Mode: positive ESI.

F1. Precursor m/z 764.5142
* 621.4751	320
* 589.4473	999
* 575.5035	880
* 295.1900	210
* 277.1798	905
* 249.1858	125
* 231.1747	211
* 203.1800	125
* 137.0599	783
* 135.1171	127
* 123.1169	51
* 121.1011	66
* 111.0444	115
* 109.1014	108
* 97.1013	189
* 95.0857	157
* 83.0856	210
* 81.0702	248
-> By mass alone: 97.1013 C7H13+, 83.0856 C6H11+, 81.0702 C6H9+. Retention time: 342 s.

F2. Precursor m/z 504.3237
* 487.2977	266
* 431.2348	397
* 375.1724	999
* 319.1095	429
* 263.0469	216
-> Losses from the precursor: NH3 to 487.2977. Tentatively CC(C)(C)c1cc2c(c(C(C)(C)C)c1)OP(=O)(O)Oc1c(cc(C(C)(C)C)cc1C(C)(C)C)C2 (C29H43O4P, [M+NH4]+). Retention time: 342 s.
Candidates for C29H43O4P [M+NH4]+, with the chance of each: 63% CC(C)(C)c1cc2c(c(C(C)(C)C)c1)OP(=O)(O)Oc1c(cc(C(C)(C)C)cc1C(C)(C)C)C2; 37% none of these

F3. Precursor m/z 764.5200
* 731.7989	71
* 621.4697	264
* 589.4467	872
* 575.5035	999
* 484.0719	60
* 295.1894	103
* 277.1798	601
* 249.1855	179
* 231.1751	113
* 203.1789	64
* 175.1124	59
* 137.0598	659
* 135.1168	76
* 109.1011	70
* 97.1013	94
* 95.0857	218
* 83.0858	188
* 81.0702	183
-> Probably PE 36:3, C41H76NO8P, as [M+Na]+. Another ion of the same compound would help confirm this. Retention time: 344 s.

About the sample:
Sample origin: Cucumis melo
Mass spectrometer: Q Exactive
Study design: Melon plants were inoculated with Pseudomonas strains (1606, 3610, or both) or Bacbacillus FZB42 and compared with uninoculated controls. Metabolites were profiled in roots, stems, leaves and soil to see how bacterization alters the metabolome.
Treatment: Pseudomonas 1606 and 3610 together
Material: leaf 3
Dataset: bacterized plants
